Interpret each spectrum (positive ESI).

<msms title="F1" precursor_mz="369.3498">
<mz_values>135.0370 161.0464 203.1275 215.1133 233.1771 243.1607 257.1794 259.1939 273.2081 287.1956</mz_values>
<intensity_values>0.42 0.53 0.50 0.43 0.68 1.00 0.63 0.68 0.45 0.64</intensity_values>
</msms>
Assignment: The ion is C27H45+. This scan alone may not settle the call. Much of the strong signal is not assigned to this ion. RT 4320 s.

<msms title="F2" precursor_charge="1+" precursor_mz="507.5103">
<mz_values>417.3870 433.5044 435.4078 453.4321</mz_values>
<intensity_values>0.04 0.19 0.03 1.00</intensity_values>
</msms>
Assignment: Tentative composition C34H67O2+. This scan alone may not settle the call. Much of the strong signal is not assigned to this ion. RT 4293 s.

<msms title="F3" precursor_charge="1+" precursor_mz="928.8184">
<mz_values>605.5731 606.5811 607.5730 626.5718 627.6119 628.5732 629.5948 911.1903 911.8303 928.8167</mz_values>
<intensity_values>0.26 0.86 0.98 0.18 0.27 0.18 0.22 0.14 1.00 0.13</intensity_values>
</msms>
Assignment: Tentative composition C59H108NO6+. The selected precursor is its M+2 isotope peak. RT 4288 s.

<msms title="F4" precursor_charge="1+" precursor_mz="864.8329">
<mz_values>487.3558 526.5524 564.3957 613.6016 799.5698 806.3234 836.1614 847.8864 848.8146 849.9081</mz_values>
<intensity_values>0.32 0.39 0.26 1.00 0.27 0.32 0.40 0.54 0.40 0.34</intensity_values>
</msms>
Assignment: Tentative composition C55H110NO5+. RT 4280 s.

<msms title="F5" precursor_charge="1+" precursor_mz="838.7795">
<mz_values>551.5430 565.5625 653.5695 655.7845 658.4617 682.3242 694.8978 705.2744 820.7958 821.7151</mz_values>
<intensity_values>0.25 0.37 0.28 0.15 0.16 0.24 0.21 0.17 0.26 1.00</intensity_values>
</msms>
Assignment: Tentative composition C52H104NO6+. RT 4307 s.

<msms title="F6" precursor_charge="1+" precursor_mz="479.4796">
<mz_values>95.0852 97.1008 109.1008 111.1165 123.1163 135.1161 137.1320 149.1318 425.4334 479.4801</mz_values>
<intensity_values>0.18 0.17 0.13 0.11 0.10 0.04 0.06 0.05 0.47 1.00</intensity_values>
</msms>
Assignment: Tentative composition C32H63O2+. Confidence 0.58. RT 4304 s.
Peak assignments: 95.0852 C7H11+; 97.1008 C7H13+; 109.1008 C8H13+; 111.1165 C8H15+; 123.1163 C9H15+; 135.1161 C10H15+; 137.1320 C10H17+; 149.1318 C11H17+; 425.4334 C28H57O2+ (loss of C4H6); 479.4801 precursor

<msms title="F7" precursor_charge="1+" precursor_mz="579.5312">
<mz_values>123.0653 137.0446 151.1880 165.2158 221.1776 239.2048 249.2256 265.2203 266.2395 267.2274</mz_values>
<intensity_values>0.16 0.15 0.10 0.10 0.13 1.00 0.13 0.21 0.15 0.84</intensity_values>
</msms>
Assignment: The ion is C37H71O4+. This scan alone may not settle the call. RT 4333 s.

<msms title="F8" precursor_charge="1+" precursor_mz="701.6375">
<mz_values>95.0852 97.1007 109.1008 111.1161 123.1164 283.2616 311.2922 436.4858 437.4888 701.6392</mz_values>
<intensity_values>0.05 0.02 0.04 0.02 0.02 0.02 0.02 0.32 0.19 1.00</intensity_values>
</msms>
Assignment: Tentative composition C44H86NaO4+. This ion alone may not settle the call. RT 4275 s.

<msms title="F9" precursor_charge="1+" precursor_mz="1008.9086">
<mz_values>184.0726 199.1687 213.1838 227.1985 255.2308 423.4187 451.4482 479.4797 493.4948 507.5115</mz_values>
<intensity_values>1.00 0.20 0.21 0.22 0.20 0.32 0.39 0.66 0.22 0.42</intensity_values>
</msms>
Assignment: Unknown. RT 4296 s.

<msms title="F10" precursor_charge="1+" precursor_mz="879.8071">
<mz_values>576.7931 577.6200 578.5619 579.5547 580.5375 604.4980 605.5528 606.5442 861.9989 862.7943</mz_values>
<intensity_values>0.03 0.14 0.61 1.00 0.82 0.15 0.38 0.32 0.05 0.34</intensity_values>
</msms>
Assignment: Tentative composition C54H107N2O6+. This scan alone may not settle the call. Confidence 0.75. RT 4288 s.
Peak assignments: 606.5442 C38H72NO4+

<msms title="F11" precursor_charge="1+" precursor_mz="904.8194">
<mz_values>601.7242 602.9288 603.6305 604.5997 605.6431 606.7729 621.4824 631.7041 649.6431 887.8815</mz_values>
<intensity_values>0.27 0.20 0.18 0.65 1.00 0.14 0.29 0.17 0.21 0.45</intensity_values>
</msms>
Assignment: Tentative composition C57H108NO6+. The selected precursor is its M+2 isotope peak. RT 4294 s.

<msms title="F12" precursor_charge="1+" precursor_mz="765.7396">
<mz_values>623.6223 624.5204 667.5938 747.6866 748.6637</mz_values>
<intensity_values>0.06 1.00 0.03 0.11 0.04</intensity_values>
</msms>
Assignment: Tentative composition C48H97N2O4+. This ion alone may not settle the call. Much of the strong signal is not assigned to this ion. RT 4324 s.

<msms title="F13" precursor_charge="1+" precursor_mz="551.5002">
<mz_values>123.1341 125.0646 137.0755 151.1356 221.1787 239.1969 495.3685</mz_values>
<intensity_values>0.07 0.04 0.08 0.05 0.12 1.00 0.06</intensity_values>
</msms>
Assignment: The ion is C35H67O4+. This scan alone may not settle the call. RT 4287 s.

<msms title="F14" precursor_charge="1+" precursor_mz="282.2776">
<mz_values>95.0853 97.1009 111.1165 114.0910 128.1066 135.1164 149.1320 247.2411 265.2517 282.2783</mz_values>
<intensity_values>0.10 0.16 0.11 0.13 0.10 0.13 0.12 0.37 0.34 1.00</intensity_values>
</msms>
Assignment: A weak lead: FA 18:1 amide, C18H35NO, [M+H]+. Confidence 0.53. RT 4312 s.
Peak assignments: 95.0853 C7H11+ (loss of C11H25NO); 97.1009 C7H13+ (loss of C11H23NO); 111.1165 C8H15+ (loss of C10H21NO); 114.0910 C6H12NO+ (loss of C12H24); 128.1066 C7H14NO+ (loss of C11H22); 135.1164 C10H15+ (loss of C8H21NO); 149.1320 C11H17+ (loss of C7H19NO); 247.2411 C18H31+ (loss of H2O + NH3); 265.2517 C18H33O+ (loss of NH3); 282.2783 precursor

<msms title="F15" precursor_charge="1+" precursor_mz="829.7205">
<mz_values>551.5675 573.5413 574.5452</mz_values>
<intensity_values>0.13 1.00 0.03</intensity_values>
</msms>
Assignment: Tentative composition C48H97N2O8+. Confidence 0.62. RT 4289 s.
Peak assignments: 573.5413 C35H73O5+

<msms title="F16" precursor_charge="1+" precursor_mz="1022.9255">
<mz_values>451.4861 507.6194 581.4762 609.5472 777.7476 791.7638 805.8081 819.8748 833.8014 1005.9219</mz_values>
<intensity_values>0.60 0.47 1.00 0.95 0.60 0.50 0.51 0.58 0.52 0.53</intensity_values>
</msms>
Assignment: Tentative composition C63H124NO8+. This scan alone may not settle the call. RT 4310 s.

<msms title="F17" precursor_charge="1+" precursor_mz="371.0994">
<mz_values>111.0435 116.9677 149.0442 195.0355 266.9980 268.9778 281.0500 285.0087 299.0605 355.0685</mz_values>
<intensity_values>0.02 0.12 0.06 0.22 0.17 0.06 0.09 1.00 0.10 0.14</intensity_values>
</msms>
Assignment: Reads as siloxane background ion. Confidence 0.95. RT 4249 s.

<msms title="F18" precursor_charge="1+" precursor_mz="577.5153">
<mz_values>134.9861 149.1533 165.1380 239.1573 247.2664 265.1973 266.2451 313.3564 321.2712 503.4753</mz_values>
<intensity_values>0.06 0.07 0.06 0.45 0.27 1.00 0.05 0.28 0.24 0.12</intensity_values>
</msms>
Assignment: The ion is C37H69O4+. This scan alone may not settle the call. RT 4290 s.

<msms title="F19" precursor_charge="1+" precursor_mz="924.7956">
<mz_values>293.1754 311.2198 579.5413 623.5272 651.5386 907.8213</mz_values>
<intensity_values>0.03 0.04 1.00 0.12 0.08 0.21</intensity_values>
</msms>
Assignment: The ion is C59H106NO6+. This scan alone may not settle the call. RT 4272 s.

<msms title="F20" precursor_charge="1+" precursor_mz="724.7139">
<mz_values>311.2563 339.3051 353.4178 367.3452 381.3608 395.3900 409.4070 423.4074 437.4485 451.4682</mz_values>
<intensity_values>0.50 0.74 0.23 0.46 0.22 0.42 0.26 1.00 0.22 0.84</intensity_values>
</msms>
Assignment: Tentative composition C46H94NO4+. Confidence 0.56. RT 4319 s.
Peak assignments: 311.2563 C19H35O3+; 339.3051 C25H39+

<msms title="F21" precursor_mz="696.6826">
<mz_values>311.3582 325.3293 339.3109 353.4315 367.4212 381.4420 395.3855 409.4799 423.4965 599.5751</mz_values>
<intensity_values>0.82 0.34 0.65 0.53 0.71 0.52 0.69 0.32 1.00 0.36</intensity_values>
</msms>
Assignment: Tentative composition C44H90NO4+. RT 4267 s.

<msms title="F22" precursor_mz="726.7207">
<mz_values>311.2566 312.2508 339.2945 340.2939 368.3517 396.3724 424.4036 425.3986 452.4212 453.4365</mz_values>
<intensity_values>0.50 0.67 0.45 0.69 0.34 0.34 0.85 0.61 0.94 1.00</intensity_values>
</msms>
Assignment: Tentative composition C46H94NO4+. The selected precursor is its M+2 isotope peak. RT 4321 s.

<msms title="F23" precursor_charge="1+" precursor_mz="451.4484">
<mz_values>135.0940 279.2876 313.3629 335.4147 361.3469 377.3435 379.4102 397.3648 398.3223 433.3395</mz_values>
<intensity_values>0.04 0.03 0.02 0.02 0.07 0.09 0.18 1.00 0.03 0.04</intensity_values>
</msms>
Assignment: Tentative composition C30H59O2+. This scan alone may not settle the call. Much of the strong signal is not assigned to this ion. RT 4282 s.

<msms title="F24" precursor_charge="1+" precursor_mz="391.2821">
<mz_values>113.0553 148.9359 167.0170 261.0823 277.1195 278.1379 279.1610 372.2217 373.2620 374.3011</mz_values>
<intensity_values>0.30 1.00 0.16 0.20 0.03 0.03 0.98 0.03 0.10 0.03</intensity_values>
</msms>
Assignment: Tentative composition C24H39O4+. Much of the strong signal is not assigned to this ion. RT 4332 s.

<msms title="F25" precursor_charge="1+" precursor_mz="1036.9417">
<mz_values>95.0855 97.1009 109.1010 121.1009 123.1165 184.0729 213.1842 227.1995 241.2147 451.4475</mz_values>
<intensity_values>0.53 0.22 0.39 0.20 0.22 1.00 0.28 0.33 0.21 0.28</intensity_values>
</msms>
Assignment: Fragments with one fitting formula: 123.1165 C9H15+, 121.1009 C9H13+, 109.1010 C8H13+, 97.1009 C7H13+, 95.0855 C7H11+. RT 4322 s.

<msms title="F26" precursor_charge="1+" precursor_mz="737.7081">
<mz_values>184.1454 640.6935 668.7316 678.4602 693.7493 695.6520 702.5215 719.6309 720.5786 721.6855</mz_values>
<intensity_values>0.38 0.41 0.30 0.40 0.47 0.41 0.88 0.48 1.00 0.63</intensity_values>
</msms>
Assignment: Tentative composition C46H93N2O4+. This ion alone may not settle the call. RT 4274 s.

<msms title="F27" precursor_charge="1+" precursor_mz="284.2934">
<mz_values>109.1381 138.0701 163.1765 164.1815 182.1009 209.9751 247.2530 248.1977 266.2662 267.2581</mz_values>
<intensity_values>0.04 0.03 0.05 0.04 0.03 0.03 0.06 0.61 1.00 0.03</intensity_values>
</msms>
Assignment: Tentative composition C18H38NO+. Much of the strong signal is not assigned to this ion. RT 4269 s.

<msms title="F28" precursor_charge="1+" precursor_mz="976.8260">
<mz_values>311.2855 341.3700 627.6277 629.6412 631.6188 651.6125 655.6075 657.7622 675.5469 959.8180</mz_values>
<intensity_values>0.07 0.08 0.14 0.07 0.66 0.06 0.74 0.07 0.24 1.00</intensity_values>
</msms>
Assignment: Tentative composition C63H110NO6+. Confidence 0.83. RT 4275 s.
Peak assignments: 627.6277 C40H83O4+; 631.6188 C46H79+

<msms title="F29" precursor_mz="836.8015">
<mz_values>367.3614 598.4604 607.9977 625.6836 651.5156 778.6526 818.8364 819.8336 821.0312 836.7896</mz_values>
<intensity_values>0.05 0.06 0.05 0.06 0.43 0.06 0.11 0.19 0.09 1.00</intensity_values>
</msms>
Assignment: Tentative composition C53H106NO5+. This scan alone may not settle the call. RT 4330 s.

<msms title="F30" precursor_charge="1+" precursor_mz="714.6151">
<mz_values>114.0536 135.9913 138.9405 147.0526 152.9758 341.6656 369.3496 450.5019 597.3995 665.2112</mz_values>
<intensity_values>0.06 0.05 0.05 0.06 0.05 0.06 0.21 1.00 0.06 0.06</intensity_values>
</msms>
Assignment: Tentative composition C49H80NO2+. Confidence 0.71. RT 4319 s.
Peak assignments: 369.3496 C27H45+; 450.5019 C31H64N+

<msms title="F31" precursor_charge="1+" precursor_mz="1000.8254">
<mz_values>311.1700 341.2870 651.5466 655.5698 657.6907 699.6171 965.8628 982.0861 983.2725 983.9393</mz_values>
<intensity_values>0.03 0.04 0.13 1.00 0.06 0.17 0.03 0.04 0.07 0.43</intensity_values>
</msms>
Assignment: Tentative composition C65H110NO6+. Likely class: Glycerolipids. Confidence 0.86. RT 4257 s.
Peak assignments: 651.5466 C47H71O+; 657.6907 C46H89O+; 699.6171 C45H81NO4+•

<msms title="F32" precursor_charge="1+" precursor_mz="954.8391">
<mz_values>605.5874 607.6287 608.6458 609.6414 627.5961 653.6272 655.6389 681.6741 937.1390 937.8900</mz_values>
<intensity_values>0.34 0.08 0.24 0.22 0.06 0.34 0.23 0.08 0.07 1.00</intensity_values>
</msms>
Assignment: Tentative composition C61H112NO6+. Likely class: Glycerolipids. This scan alone may not settle the call. Confidence 0.88. RT 4316 s.
Peak assignments: 655.6389 C45H83O2+; 681.6741 C44H89O4+

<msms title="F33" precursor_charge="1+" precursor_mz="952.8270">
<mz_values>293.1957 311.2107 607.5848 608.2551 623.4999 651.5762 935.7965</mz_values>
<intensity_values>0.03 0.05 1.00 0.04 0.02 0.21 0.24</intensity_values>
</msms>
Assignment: Tentative composition C61H110NO6+. RT 4314 s.

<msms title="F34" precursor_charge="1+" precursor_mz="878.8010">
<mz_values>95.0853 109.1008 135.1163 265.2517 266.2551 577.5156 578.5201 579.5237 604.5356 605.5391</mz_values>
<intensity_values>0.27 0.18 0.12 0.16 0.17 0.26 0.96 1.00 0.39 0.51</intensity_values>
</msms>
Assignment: Fragments with one fitting formula: 135.1163 C10H15+, 109.1008 C8H13+, 95.0853 C7H11+. RT 4291 s.

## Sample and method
Species: Mus musculus
Acquired on: LTQ Orbitrap Velos
Study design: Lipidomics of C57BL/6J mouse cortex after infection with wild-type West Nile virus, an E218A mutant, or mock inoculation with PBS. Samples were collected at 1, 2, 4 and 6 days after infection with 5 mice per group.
Time: 6 days
Strain: C57BL/6J
Material: brain cortex
Treatment: mock (PBS)
Extract: MPLEx chloroform/methanol, lipid phase
Method: LC-MS/MS lipidomics, positive mode, C18 150 mm
Title: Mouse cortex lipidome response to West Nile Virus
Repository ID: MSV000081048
